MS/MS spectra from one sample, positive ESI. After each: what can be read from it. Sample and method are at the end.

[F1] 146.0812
84.0439[100] <C4H6NO+>
91.0537[20]
119.0485[12]
130.0492[5] <C5H8NO3+>
Ion C6H12NO3+, likely [M+H]+ of C6H11NO3; structure open. RT 113 s.

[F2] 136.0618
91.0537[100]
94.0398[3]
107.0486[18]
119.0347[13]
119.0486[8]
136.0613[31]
The ion is C5H6N5+. Much of the strong signal is not assigned to this ion. RT 112 s.

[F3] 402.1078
84.0439[16] <C4H6NO+>
86.0960[11] <C5H12N+>
100.0209[11] <C4H6NS+>
130.0495[9] <C5H8NO3+>
132.1015[7] <C6H14NO2+>
143.0269[100] <C5H7N2OS+>
153.0114[22] <C6H5N2OS+>
170.0378[37] <C6H8N3OS+>
181.0059[8] <C7H5N2O2S+>
181.0606[8] <C8H9N2O3+>
198.0215[15] <C8H8NO3S+>
210.0327[11] <C8H8N3O2S+>
236.0486[13] <C10H10N3O2S+>
255.0537[8] <C9H11N4O3S+>
256.0389[14] <C11H12O5S+•>
273.0648[9] <C9H13N4O4S+>
281.0697[10] <C11H13N4O3S+>
327.0757[10]
Ion C14H20N5O7S+, likely [M+H]+ of C14H19N5O7S; structure open. Class: Carboxylic acids and derivatives. RT 112 s.

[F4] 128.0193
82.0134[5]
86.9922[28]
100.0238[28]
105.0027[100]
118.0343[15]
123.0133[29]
Reads as magnesium adduct ion (MgC3H6NO3+). RT 93 s.

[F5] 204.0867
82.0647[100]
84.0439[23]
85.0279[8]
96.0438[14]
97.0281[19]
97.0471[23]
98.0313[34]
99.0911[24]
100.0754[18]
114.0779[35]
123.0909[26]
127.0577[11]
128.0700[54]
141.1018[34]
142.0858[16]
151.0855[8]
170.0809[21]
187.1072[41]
The ion is C8H14NO5+. RT 105 s.

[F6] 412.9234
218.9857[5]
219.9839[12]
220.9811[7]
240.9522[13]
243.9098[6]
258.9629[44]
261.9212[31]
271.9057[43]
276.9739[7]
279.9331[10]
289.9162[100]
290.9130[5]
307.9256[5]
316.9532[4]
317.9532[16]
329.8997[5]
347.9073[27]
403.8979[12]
Likely inorganic or metal-containing ion. RT 90 s.

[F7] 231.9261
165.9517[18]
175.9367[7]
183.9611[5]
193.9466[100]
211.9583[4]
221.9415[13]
Likely inorganic or metal-containing ion. RT 89 s.

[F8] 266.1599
85.0281[4] <C4H5O2+>
87.0434[5] <C4H7O2+>
104.1064[50] <C5H14NO+>
122.0708[3]
123.0747[3]
127.0381[3] <C6H7O3+>
143.8653[2]
144.0466[2]
266.1597[100] <precursor>
Tentatively C[N+](C)(C)CCOC1OC(CO)C(O)C(O)C1O or a related isomer (C11H24NO6, [M]+). Class: Organooxygen compounds. RT 101 s.
Candidates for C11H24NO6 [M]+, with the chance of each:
C[N+](C)(C)CCOC1OC(CO)C(O)C(O)C1O: 52%
C[N+](C)(C)CCOCC1OC(O)C(O)C(O)C1O: 7%
none of these: 41%

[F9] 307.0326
85.0280[6] <C4H5O2+>
96.0078[3]
97.0279[13] <C5H5O2+>
98.9836[54] <H4O4P+>
108.0439[7] <C6H6NO+>
110.0231[5] <C5H4NO2+>
113.0340[100] <C4H5N2O2+>
136.0387[65] <C7H6NO2+>
148.0387[24] <C8H6NO2+>
163.0502[4] <C8H7N2O2+>
164.9945[14] <C4H6O5P+>
166.0493[5] <C8H8NO3+>
176.9944[4]
179.0446[49] <C8H7N2O3+>
191.0453[3]
195.0047[17] <C5H8O6P+>
209.0548[6] <C9H9N2O4+>
213.0154[4]
Ion C9H12N2O8P+, likely [M+H]+ of C9H11N2O8P; structure open. RT 106 s.
Candidates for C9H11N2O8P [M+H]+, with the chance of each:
O=C1CC2OCC3OC(C4OP(=O)(O)OC34)N2C(=O)N1: 11%
O=c1ccn2c(n1)OC1C(OP(=O)(O)O)C(CO)OC12 (in silico): 4%
none of these: 85%

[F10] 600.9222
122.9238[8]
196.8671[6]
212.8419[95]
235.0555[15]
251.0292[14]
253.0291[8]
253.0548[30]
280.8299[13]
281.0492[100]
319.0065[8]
Likely inorganic or metal-containing ion. RT 95 s.

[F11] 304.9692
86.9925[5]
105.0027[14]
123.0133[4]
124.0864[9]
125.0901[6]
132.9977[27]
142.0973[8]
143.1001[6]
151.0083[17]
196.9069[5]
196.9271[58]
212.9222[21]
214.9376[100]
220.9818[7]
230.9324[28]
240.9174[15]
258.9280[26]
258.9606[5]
Likely inorganic or metal-containing ion. RT 86 s.

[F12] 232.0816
84.0439[29] <C4H6NO+>
86.0595[13] <C4H8NO+>
86.0959[31] <C5H12N+>
87.0434[8] <C4H7O2+>
102.0544[10] <C4H8NO2+>
112.0863[10]
113.0703[13]
114.0543[41] <C5H8NO2+>
128.0700[100] <C6H10NO2+>
130.0492[14] <C5H8NO3+>
130.0969[13]
132.0285[11] <C4H6NO4+>
138.0656[15]
141.0652[24]
142.0493[11] <C6H8NO3+>
146.0807[9] <C6H12NO3+>
174.0755[22] <C7H12NO4+>
201.0974[12]
Ion formula probably C9H14NO6+. Class: Carboxylic acids and derivatives. RT 110 s.

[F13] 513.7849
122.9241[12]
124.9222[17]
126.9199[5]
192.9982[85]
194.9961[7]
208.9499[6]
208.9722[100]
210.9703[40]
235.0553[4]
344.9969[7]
Likely inorganic or metal-containing ion. RT 98 s.

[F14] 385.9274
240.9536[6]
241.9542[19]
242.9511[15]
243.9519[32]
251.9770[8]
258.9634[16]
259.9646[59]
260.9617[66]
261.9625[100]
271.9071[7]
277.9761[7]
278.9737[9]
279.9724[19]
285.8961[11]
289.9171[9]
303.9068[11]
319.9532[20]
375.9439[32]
Likely inorganic or metal-containing ion. RT 87 s.

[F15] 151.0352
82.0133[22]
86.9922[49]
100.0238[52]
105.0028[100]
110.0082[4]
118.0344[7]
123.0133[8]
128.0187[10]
Reads as magnesium adduct ion (MgC5H7N2O2+). RT 89 s.

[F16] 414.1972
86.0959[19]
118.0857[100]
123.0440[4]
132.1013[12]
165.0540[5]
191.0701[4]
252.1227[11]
Tentative formulas, best first: C16H32NO11+ 0.87. Under C16H32NO11+: peaks explained: 252.1227 C13H18NO4+, 191.0701 C11H11O3+, 165.0540 C9H9O3+. RT 111 s.

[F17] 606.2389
123.0435[15] <C7H7O2+>
131.0698[6] <C6H11O3+>
136.0752[37] <C8H10NO+>
147.0436[5] <C9H7O2+>
165.0541[100] <C9H9O3+>
182.0807[52] <C9H12NO3+>
Ion formula probably C26H40NO15+. RT 112 s.

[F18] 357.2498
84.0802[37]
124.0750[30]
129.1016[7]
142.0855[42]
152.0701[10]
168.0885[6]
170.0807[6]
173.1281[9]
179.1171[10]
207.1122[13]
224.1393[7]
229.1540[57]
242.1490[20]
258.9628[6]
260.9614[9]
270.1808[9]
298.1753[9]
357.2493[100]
Mass differences fit C3H9N to 298.1753. Tentative formulas, best first: C17H33N4O4+ 0.69. Top candidate: [M+H]+ of C17H32N4O4. Under C17H33N4O4+: fragments: 298.1753 C14H24N3O4+, 270.1808 C13H24N3O3+, 242.1490 C11H20N3O3+, 229.1540 C11H21N2O3+, 224.1393 C11H18N3O2+, 179.1171 C10H15N2O+, 173.1281 C8H17N2O2+, 170.0807 C8H12NO3+, 152.0701 C8H10NO2+, 142.0855 C7H12NO2+, 129.1016 C6H13N2O+, 124.0750 C7H10NO+, 84.0802 C5H10N+. RT 93 s.

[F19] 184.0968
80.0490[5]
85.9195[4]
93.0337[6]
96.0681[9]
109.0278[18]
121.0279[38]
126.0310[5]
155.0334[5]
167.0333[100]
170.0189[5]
Ion formula probably C9H14NO3+. May be an in-source fragment. Much of the strong signal is not assigned to this ion. RT 118 s.

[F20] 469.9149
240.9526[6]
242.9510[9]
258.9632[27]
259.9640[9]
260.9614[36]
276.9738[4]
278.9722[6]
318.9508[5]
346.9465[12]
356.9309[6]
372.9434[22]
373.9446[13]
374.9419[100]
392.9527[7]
Likely inorganic or metal-containing ion. RT 87 s.

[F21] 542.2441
85.0280[4]
86.0958[3]
113.0590[3]
118.0857[100] <C5H12NO2+>
123.0438[3]
131.0698[28] <C6H11O3+>
136.0752[14] <C8H10NO+>
145.0493[5] <C6H9O4+>
165.0542[25] <C9H9O3+>
182.0810[13] <C9H12NO3+>
Ion formula probably C22H40NO14+. RT 113 s.

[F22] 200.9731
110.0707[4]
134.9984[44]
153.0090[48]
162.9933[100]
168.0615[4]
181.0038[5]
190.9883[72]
Reads as calcium adduct ion (CaC8H3NO3+). RT 91 s.

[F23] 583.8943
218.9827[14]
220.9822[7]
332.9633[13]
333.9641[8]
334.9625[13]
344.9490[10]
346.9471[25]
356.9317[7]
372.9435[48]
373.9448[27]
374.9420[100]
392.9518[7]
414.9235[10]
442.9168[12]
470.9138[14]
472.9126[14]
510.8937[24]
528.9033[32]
Likely inorganic or metal-containing ion. RT 87 s.

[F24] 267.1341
84.0439[16] <C4H6NO+>
121.0642[100] <C8H9O+>
130.0493[15] <C5H8NO3+>
Tentatively gamma-glutamyltyramine, NC(CCC(=O)NCCc1ccc(O)cc1)C(=O)O or a related isomer (C13H18N2O4, [M+H]+). Class: Carboxylic acids and derivatives. RT 118 s.
Candidates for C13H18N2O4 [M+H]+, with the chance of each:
gamma-glutamyltyramine, NC(CCC(=O)NCCc1ccc(O)cc1)C(=O)O: 42%
none of these: 58%

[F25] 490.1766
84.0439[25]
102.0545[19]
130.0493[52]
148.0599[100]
Reads as magnesium adduct ion (MgC17H30N4O11+). RT 105 s.

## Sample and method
Sample origin: Sorghum bicolor
Acquired on: Orbitrap Fusion
Study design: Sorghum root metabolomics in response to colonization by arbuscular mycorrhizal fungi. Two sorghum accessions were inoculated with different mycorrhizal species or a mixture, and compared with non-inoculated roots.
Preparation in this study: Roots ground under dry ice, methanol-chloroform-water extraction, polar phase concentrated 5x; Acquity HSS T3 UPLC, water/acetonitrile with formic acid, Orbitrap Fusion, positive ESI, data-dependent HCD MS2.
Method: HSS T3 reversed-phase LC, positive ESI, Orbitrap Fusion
Strain: accession PI29
Material: root
Project: Sorghum Root Metabolomics
Keywords: Sorghum, root, plant
Repository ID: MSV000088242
